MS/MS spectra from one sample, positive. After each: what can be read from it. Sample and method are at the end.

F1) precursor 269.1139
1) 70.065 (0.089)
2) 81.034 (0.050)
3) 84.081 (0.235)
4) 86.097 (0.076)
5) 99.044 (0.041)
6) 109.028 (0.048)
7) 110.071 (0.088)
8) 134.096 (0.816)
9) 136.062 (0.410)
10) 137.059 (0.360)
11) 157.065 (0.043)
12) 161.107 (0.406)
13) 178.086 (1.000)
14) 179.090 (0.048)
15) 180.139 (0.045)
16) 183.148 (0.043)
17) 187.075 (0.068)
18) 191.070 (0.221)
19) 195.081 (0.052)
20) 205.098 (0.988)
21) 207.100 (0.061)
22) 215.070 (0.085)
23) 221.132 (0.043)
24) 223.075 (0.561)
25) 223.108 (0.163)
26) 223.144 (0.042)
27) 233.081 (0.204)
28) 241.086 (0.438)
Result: Ion formula probably C12H17N2O5+. A better scan would help confirm this. (p = 0.85). Eluted at 1.9 min.
Candidates for C12H16N2O5 [M+H]+, with the chance of each: NC(Cc1ccc(C(O)C(N)C(=O)O)cc1)C(=O)O 0.09; NC(CCCCn1c(C=O)ccc1C(=O)O)C(=O)O (in silico) 0.08; none of these 0.83
Assigned peaks: 223.108 C11H15N2O3+; 205.098 C11H13N2O2+; 191.070 C11H11O3+; 178.086 C10H12NO2+; 161.107 C10H13N2+; 157.065 C11H9O+; 137.059 C8H9O2+; 134.096 C9H12N+; 109.028 C6H5O2+; 99.044 C5H7O2+; 86.097 C5H12N+; 84.081 C5H10N+; 81.034 C5H5O+; 70.065 C4H8N+

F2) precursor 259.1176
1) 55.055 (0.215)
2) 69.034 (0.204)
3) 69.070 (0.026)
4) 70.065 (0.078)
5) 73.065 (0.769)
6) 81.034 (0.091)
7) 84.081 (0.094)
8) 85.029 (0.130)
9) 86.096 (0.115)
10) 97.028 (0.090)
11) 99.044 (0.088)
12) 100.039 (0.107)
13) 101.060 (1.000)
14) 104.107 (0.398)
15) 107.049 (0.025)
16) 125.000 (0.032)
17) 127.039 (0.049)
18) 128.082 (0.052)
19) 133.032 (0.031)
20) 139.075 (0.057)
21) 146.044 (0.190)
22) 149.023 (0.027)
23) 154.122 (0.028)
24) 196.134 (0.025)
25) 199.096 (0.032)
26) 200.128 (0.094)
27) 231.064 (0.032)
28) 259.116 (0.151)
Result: Small ions: 128.082 C5H10N3O+, 104.107 C5H14NO+, 101.060 C5H9O2+, 100.039 C4H6NO2+, 99.044 C5H7O2+, 97.028 C5H5O2+, 86.096 C5H12N+, 85.029 C4H5O2+, 84.081 C5H10N+, 81.034 C5H5O+, 73.065 C4H9O+, 70.065 C4H8N+, 69.034 C4H5O+, 55.055 C4H7+. No formula scored well. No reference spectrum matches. Eluted at 1.9 min.

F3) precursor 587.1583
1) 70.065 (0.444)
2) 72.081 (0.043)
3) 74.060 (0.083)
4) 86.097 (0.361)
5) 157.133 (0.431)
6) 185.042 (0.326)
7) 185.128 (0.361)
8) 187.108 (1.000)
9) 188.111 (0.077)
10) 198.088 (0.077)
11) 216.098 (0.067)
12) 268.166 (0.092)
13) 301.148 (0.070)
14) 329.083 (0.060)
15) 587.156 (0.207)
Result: Small ions: 157.133 C8H17N2O+, 86.097 C5H12N+, 74.060 C3H8NO+, 70.065 C4H8N+. No formula scored well. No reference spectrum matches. Eluted at 2.0 min.

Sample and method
Source given for the study: C57BL/6N
MS platform: Q Exactive
Material: control food
Time: necropsy
Method: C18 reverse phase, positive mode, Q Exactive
Latitude and longitude as deposited: 42.06 N, 87.67 W
Extract: methanol-water (1:1)
Study: ONR Primary - Stool
